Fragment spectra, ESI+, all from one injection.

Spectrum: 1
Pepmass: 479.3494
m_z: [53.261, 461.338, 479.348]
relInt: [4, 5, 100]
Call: C30H48NaO3+; most likely C30H48O3 as [M+Na]+. No structure assigned. Another ion of the same compound would help confirm this.
Assigned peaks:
  479.348 = C30H48NaO3+ precursor
  461.338 = C30H46NaO2+ loss of H2O

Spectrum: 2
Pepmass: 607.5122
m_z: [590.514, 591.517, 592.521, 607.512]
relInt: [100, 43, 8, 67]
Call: Ion formula C37H68NO5+; adduct and structure open. The selected precursor is its M+1 isotope peak.

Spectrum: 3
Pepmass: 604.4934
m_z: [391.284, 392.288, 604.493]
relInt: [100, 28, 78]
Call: Ion formula probably C37H66NO5+. A better scan would help confirm this.
Assigned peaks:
  604.493 = C37H66NO5+ precursor
  391.284 = C24H39O4+

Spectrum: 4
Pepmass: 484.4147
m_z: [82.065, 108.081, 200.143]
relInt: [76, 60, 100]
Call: Ion formula C32H54NO2+; adduct and structure open. A better scan would help confirm this.
Assigned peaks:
  200.143 = C14H18N+
  108.081 = C7H10N+
  82.065 = C5H8N+

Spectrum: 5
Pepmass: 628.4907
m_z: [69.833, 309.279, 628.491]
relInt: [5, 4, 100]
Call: Ion formula C37H67NNaO5+; adduct and structure open. Another ion of the same compound would help confirm this.

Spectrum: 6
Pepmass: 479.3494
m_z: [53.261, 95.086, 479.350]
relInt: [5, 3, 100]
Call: Ion formula C30H48NaO3+; adduct and structure open. Another ion of the same compound would help confirm this.

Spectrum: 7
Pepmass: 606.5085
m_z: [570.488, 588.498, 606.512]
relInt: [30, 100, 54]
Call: C37H68NO5+; most likely C37H67NO5 as [M+H]+. No structure assigned.
Assigned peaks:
  606.512 = C37H68NO5+ precursor
  588.498 = C37H66NO4+ loss of H2O
  570.488 = C37H64NO3+ loss of 2 H2O

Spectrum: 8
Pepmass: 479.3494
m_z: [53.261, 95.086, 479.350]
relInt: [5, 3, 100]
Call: Ion formula C30H48NaO3+; adduct and structure open. Another ion of the same compound would help confirm this.

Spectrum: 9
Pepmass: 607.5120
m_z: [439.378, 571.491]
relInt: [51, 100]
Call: Ion formula C37H68NO5+; adduct and structure open. The selected precursor is its M+1 isotope peak.

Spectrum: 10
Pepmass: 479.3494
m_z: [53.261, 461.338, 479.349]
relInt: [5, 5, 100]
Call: Ion formula C30H48NaO3+; adduct and structure open. Another ion of the same compound would help confirm this.

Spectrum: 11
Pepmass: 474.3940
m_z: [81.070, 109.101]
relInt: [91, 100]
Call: Ion formula C30H52NO3+; adduct and structure open. A better scan would help confirm this.
Possible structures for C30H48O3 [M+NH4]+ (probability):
  Inonotsuoxodiol A, CC(C)=CCC(O)C(C)C1CCC2(C)C3=C(C(=O)CC12C)C1(C)CCC(O)C(C)(C)C1CC3 0.09
  CC(C)=CCC(O)C(C)C1CCC2(C)C3=CCC4C(C)(C)C(O)CCC4(C)C34OC4CC12C 0.03
  CC(=O)OC1CCC2(C)C(=CC(=O)C3C4CCC(C(C)CCCC(C)C)C4CCCCC32)C1 0.03
  none of these 0.85
Assigned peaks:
  109.101 = C8H13+
  81.070 = C6H9+

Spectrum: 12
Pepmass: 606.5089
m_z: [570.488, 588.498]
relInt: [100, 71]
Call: C37H68NO5+; most likely C37H67NO5 as [M+H]+. No structure assigned.
Assigned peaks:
  588.498 = C37H66NO4+ loss of H2O
  570.488 = C37H64NO3+ loss of 2 H2O

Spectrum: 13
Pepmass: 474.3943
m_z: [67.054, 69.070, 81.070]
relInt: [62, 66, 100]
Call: Ion formula C30H52NO3+; adduct and structure open.
Possible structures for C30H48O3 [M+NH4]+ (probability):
  Inonotsuoxodiol A, CC(C)=CCC(O)C(C)C1CCC2(C)C3=C(C(=O)CC12C)C1(C)CCC(O)C(C)(C)C1CC3 0.11
  CC(C)=CCC(O)C(C)C1CCC2(C)C3=CCC4C(C)(C)C(O)CCC4(C)C34OC4CC12C 0.04
  CC(=O)OC1CCC2(C)C(=CC(=O)C3C4CCC(C(C)CCCC(C)C)C4CCCCC32)C1 0.04
  none of these 0.81
Assigned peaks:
  81.070 = C6H9+
  69.070 = C5H9+
  67.054 = C5H7+

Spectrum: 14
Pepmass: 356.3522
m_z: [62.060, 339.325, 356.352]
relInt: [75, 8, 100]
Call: [M+H]+ of C22H45NO2; probably Arachidoyl Ethanolamide, CCCCCCCCCCCCCCCCCCCC(=O)NCCO or a near isomer.
Possible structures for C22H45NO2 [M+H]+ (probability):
  Arachidoyl Ethanolamide, CCCCCCCCCCCCCCCCCCCC(=O)NCCO 0.78
  N-(2-hydroxyethyl)-3,7,11,15-tetramethylhexadecanamide, CC(C)CCCC(C)CCCC(C)CCCC(C)CC(=O)NCCO 0.06
  none of these 0.16
Assigned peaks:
  356.352 = C22H46NO2+ precursor
  339.325 = C22H43O2+ loss of NH3
  62.060 = C2H8NO+

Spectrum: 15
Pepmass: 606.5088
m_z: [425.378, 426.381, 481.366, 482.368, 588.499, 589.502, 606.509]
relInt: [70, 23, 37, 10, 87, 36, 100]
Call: Ion formula C37H68NO5+; adduct and structure open. A better scan would help confirm this.

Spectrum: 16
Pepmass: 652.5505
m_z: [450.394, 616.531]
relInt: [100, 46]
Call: Ion formula probably C39H74NO6+. Another ion of the same compound would help confirm this.
Assigned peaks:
  616.531 = C39H70NO4+ loss of 2 H2O
  450.394 = C28H52NO3+

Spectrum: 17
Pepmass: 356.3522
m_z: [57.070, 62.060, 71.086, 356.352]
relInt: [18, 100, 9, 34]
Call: [M+H]+ of C22H45NO2; probably Arachidoyl Ethanolamide, CCCCCCCCCCCCCCCCCCCC(=O)NCCO or a near isomer.
Possible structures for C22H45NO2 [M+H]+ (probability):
  Arachidoyl Ethanolamide, CCCCCCCCCCCCCCCCCCCC(=O)NCCO 0.78
  N-(2-hydroxyethyl)-3,7,11,15-tetramethylhexadecanamide, CC(C)CCCC(C)CCCC(C)CCCC(C)CC(=O)NCCO 0.06
  none of these 0.16
Assigned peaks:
  356.352 = C22H46NO2+ precursor
  71.086 = C5H11+
  62.060 = C2H8NO+
  57.070 = C4H9+

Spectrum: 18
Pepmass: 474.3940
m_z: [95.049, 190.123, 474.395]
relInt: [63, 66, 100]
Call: Ion formula C30H52NO3+; adduct and structure open.
Assigned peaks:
  474.395 = C30H52NO3+ precursor
  190.123 = C12H16NO+
  95.049 = C6H7O+

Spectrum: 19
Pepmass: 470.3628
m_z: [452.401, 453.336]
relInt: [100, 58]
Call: Ion formula C30H48NO3+; adduct and structure open. A better scan would help confirm this. Some main peaks are unassigned, so the spectrum may be mixed.

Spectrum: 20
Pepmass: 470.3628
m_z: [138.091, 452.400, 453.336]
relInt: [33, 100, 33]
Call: Ion formula C30H48NO3+; adduct and structure open. A better scan would help confirm this. Some main peaks are unassigned, so the spectrum may be mixed.

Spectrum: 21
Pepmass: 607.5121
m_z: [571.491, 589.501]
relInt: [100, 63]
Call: Ion formula C37H68NO5+; adduct and structure open. The selected precursor is its M+1 isotope peak.

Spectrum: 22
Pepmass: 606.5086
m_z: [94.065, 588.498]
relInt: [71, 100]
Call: C37H68NO5+; most likely C37H67NO5 as [M+H]+. No structure assigned. A better scan would help confirm this.
Assigned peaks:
  588.498 = C37H66NO4+ loss of H2O
  94.065 = C6H8N+
